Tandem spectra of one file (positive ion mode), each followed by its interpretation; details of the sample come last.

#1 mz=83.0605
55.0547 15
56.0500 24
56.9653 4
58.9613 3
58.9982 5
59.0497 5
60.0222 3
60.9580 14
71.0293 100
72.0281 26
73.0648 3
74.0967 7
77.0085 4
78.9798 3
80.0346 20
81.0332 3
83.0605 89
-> Composition C4H7N2+; not identified further. A better scan would help confirm this. Much of the strong signal is not assigned to this ion. tR 3.6 min.

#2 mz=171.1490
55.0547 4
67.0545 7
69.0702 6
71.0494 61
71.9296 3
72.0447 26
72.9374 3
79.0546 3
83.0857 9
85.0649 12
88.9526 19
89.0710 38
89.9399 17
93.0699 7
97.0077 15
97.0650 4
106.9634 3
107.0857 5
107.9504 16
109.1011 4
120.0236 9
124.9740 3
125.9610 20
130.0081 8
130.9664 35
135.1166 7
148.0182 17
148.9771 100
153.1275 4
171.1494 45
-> Best ion formula, uncertain: C9H19N2O+. Much of the strong signal is not assigned to this ion. tR 3.7 min.

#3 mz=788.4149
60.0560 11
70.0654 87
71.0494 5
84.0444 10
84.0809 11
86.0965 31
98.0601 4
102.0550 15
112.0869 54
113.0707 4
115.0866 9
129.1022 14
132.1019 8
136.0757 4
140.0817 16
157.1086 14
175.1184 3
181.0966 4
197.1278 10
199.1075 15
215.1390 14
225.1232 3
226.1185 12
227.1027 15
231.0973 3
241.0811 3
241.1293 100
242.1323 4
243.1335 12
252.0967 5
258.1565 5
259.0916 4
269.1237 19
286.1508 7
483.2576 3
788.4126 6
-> Best ion formula, uncertain: C33H58N9O13+. Likely class: Polypeptides. tR 3.7 min.
Peak formulas, by exact mass: m/z 70.0654 C4H8N+ | m/z 71.0494 C4H7O+ | m/z 84.0444 C4H6NO+ | m/z 84.0809 C5H10N+ | m/z 86.0965 C5H12N+ | m/z 98.0601 C5H8NO+ | m/z 102.0550 C4H8NO2+ | m/z 112.0869 C5H10N3+ | m/z 115.0866 C5H11N2O+ | m/z 129.1022 C6H13N2O+ | m/z 132.1019 C6H14NO2+ | m/z 136.0757 C8H10NO+ | m/z 140.0817 C6H10N3O+ | m/z 157.1086 C6H13N4O+ | m/z 197.1278 C10H17N2O2+ | m/z 199.1075 C9H15N2O3+ | m/z 215.1390 C10H19N2O3+ | m/z 226.1185 C10H16N3O3+ | m/z 227.1027 C10H15N2O4+ | m/z 241.1293 C10H17N4O3+ | m/z 258.1565 C10H20N5O3+ | m/z 788.4126 C33H58N9O13+ precursor

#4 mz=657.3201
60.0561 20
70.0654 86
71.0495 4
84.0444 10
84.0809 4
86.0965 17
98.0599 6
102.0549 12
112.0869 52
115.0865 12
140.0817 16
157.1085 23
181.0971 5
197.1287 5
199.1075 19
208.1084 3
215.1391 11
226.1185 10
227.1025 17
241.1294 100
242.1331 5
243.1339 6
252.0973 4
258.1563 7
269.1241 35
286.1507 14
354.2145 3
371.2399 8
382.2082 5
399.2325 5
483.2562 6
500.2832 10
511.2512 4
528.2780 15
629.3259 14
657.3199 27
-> Precursor loses CO to 629.3259, C5H7NO3 to 528.2780. By mass alone: 157.1085 C6H13N4O+, 140.0817 C6H10N3O+, 115.0865 C5H11N2O+, 112.0869 C5H10N3+, 102.0549 C4H8NO2+, 98.0599 C5H8NO+, 86.0965 C5H12N+, 84.0444 C4H6NO+, 70.0654 C4H8N+. Commonly read as 86.0965 (leucine or isoleucine immonium), 70.0654 (proline immonium), though other structures fit. Formula: undetermined. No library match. tR 3.7 min.

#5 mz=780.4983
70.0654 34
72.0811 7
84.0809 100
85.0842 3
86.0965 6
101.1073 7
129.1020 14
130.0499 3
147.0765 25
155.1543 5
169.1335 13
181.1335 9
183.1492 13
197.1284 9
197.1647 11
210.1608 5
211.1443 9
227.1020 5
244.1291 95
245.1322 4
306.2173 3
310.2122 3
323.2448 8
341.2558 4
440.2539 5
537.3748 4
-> Likely formula C37H65N9O9 ([M+H]+, ion C37H66N9O9+). A better scan would help confirm this. tR 3.7 min.
Peak formulas, by exact mass: m/z 70.0654 C4H8N+ | m/z 72.0811 C4H10N+ | m/z 84.0809 C5H10N+ | m/z 86.0965 C5H12N+ | m/z 101.1073 C5H13N2+ | m/z 129.1020 C6H13N2O+ | m/z 147.0765 C5H11N2O3+ | m/z 155.1543 C9H19N2+ | m/z 169.1335 C9H17N2O+ | m/z 181.1335 C10H17N2O+ | m/z 183.1492 C10H19N2O+ | m/z 197.1284 C10H17N2O2+ | m/z 197.1647 C11H21N2O+ | m/z 210.1608 C11H20N3O+ | m/z 211.1443 C11H19N2O2+ | m/z 227.1020 C10H15N2O4+ | m/z 244.1291 C10H18N3O4+ | m/z 323.2448 C17H31N4O2+ | m/z 440.2539 C25H34N3O4+
Possible structures for C37H65N9O9 [M+H]+ (probability): CC(C)CC(NC(=O)C(N)C(C)C)C(=O)N1CCCC1C(=O)NC(C(=O)N1CCCC1C(=O)NC(CCC(N)=O)C(=O)NC(CCCCN)C(=O)O)C(C)C (10%) | something else (90%)

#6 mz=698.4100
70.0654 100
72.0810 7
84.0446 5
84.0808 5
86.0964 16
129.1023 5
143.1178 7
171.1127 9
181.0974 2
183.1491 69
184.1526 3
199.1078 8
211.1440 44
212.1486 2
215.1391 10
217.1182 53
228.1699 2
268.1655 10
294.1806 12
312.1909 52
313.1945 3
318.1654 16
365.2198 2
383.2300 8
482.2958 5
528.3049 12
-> Likely formula C32H55N7O10 ([M+H]+, ion C32H56N7O10+). tR 3.7 min.
Peak formulas, by exact mass: m/z 70.0654 C4H8N+ | m/z 72.0810 C4H10N+ | m/z 84.0446 C4H6NO+ | m/z 84.0808 C5H10N+ | m/z 86.0964 C5H12N+ | m/z 129.1023 C6H13N2O+ | m/z 143.1178 C7H15N2O+ | m/z 171.1127 C8H15N2O2+ | m/z 183.1491 C10H19N2O+ | m/z 199.1078 C9H15N2O3+ | m/z 211.1440 C11H19N2O2+ | m/z 215.1391 C10H19N2O3+ | m/z 217.1182 C9H17N2O4+ | m/z 268.1655 C13H22N3O3+ | m/z 294.1806 C15H24N3O3+ | m/z 312.1909 C15H26N3O4+ | m/z 318.1654 C13H24N3O6+ | m/z 528.3049 C29H42N3O6+ (C3H14N4O4 lost)

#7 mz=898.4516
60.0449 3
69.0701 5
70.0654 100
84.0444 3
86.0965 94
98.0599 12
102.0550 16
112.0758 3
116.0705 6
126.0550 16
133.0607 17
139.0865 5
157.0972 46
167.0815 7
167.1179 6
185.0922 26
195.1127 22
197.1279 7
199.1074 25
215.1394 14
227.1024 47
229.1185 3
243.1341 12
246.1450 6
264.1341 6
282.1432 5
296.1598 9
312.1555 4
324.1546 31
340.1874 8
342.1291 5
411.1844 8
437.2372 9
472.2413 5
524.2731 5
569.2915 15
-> By mass alone: 167.1179 C9H15N2O+, 167.0815 C8H11N2O2+, 157.0972 C7H13N2O2+, 126.0550 C6H8NO2+, 116.0705 C5H10NO2+, 102.0550 C4H8NO2+, 98.0599 C5H8NO+, 86.0965 C5H12N+, 70.0654 C4H8N+. Commonly read as 86.0965 (leucine or isoleucine immonium), 70.0654 (proline immonium), though other structures fit. Formula: undetermined. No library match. tR 3.8 min.

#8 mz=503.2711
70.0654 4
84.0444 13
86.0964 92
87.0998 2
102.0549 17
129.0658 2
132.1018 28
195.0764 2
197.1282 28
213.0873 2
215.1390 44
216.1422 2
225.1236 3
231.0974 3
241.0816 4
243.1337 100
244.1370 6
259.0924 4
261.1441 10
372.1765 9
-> [M+H]+ of C22H38N4O9; a weak lead is CC(C)CC(N)C(=O)NC(CCC(=O)O)C(=O)NC(CCC(=O)O)C(=O)NC(CC(C)C)C(=O)O or something close to it. tR 3.8 min.
Peak formulas, by exact mass: m/z 70.0654 C4H8N+ | m/z 84.0444 C4H6NO+ | m/z 86.0964 C5H12N+ | m/z 102.0549 C4H8NO2+ | m/z 132.1018 C6H14NO2+ | m/z 197.1282 C10H17N2O2+ | m/z 215.1390 C10H19N2O3+ | m/z 243.1337 C11H19N2O4+ | m/z 261.1441 C11H21N2O5+ | m/z 372.1765 C16H26N3O7+ (C6H13NO2 lost)
Possible structures for C22H38N4O9 [M+H]+ (probability): CC(C)CC(N)C(=O)NC(CCC(=O)O)C(=O)NC(CCC(=O)O)C(=O)NC(CC(C)C)C(=O)O (34%) | something else (66%)

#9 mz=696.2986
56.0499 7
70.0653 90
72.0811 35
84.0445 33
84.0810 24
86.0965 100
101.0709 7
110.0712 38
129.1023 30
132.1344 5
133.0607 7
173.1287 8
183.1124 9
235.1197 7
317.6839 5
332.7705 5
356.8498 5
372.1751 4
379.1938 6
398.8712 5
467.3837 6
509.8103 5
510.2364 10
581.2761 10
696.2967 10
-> Likely formula C28H47N7O10S ([M+Na]+, ion C28H47N7NaO10S+). Likely class: Polypeptides. Another ion of the same compound would help confirm this. tR 3.9 min.
Peak formulas, by exact mass: m/z 56.0499 C3H6N+ | m/z 70.0653 C4H8N+ | m/z 72.0811 C4H10N+ | m/z 84.0445 C4H6NO+ | m/z 84.0810 C5H10N+ | m/z 86.0965 C5H12N+ | m/z 101.0709 C4H9N2O+ | m/z 110.0712 C5H8N3+ | m/z 129.1023 C6H13N2O+ | m/z 133.0607 C4H9N2O3+ | m/z 173.1287 C8H17N2O2+ | m/z 183.1124 C9H15N2O2+ | m/z 581.2761 C26H41N6O7S+ (C2H6NNaO3 lost) | m/z 696.2967 C28H47N7NaO10S+ precursor

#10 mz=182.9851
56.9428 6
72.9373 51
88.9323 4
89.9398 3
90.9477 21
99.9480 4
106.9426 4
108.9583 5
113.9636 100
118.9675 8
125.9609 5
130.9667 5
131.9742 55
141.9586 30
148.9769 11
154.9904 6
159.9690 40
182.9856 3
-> Likely inorganic or metal-containing ion. tR 3.9 min.

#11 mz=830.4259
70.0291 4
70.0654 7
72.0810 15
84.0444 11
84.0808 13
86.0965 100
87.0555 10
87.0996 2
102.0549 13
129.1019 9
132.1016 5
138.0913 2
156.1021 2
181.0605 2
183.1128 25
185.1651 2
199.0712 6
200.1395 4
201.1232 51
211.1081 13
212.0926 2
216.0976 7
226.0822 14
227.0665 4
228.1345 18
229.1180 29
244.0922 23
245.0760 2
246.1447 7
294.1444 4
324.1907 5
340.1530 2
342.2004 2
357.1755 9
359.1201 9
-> Best ion formula, uncertain: C35H60N9O14+. tR 4.0 min.
Peak formulas, by exact mass: m/z 70.0291 C3H4NO+ | m/z 70.0654 C4H8N+ | m/z 72.0810 C4H10N+ | m/z 84.0444 C4H6NO+ | m/z 84.0808 C5H10N+ | m/z 86.0965 C5H12N+ | m/z 87.0555 C3H7N2O+ | m/z 102.0549 C4H8NO2+ | m/z 129.1019 C6H13N2O+ | m/z 132.1016 C6H14NO2+ | m/z 183.1128 C9H15N2O2+ | m/z 199.0712 C8H11N2O4+ | m/z 200.1395 C9H18N3O2+ | m/z 201.1232 C9H17N2O3+ | m/z 211.1081 C10H15N2O3+ | m/z 216.0976 C8H14N3O4+ | m/z 226.0822 C9H12N3O4+ | m/z 228.1345 C10H18N3O3+ | m/z 229.1180 C10H17N2O4+ | m/z 244.0922 C9H14N3O5+ | m/z 246.1447 C10H20N3O4+ | m/z 294.1444 C14H20N3O4+ | m/z 324.1907 C16H26N3O4+

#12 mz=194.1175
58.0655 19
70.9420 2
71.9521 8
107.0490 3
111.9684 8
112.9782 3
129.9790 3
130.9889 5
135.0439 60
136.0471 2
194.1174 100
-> Likely formula C11H16NO2 ([M]+, ion C11H16NO2+). tR 4.0 min.
Peak formulas, by exact mass: m/z 58.0655 C3H8N+ (C8H8O2 lost) | m/z 107.0490 C7H7O+ (C4H9NO lost) | m/z 135.0439 C8H7O2+ (C3H9N lost) | m/z 194.1174 C11H16NO2+ precursor
Possible structures for C11H16NO2 [M]+ (probability): (4-carboxyphenyl)methyl-trimethylazanium, C[N+](C)(C)Cc1ccc(C(=O)O)cc1 (48%) | (3-carboxyphenyl)methyl-trimethylazanium, C[N+](C)(C)Cc1cccc(C(=O)O)c1 (3%) | something else (49%)

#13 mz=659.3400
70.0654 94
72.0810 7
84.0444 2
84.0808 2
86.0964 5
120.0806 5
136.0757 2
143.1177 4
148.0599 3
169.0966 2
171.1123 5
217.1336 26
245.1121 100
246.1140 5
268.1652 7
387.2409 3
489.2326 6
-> [M+H]+ of C32H46N6O9; probably CC(NC(=O)C(N)C(C)C)C(=O)N1CCCC1C(=O)NC(Cc1ccccc1)C(=O)N1CCCC1C(=O)NC(CCC(=O)O)C(=O)O or a near isomer. tR 4.0 min.
Peak formulas, by exact mass: m/z 70.0654 C4H8N+ | m/z 72.0810 C4H10N+ | m/z 86.0964 C5H12N+ | m/z 120.0806 C8H10N+ | m/z 171.1123 C8H15N2O2+ | m/z 217.1336 C13H17N2O+ | m/z 245.1121 C10H17N2O5+ | m/z 268.1652 C13H22N3O3+ | m/z 489.2326 C24H33N4O7+ (C8H14N2O2 lost)
Possible structures for C32H46N6O9 [M+H]+ (probability): CC(NC(=O)C(N)C(C)C)C(=O)N1CCCC1C(=O)NC(Cc1ccccc1)C(=O)N1CCCC1C(=O)NC(CCC(=O)O)C(=O)O (74%) | something else (26%)

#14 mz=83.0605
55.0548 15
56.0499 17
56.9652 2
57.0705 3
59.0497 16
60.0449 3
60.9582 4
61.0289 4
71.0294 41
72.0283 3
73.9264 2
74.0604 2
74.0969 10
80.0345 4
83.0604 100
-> Composition C4H7N2+; not identified further. A better scan would help confirm this. tR 4.1 min.

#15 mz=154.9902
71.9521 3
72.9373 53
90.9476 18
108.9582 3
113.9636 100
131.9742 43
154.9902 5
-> Likely inorganic or metal-containing ion. tR 4.2 min.

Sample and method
Source: Escherichia coli
Instrument: Q Exactive
Preparation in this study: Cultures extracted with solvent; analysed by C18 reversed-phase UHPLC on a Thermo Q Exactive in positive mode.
Study design: Untargeted metabolomics of cheese-associated microbial cultures, including bacterial and fungal isolates grown alone and in co-culture with E. coli strains. The design includes monocultures and pairwise co-cultures plus solvent, wash and standard runs.
Run details: method: C18 RP-UHPLC positive, Q Exactive
Study: cheese cultures - Jan 2018
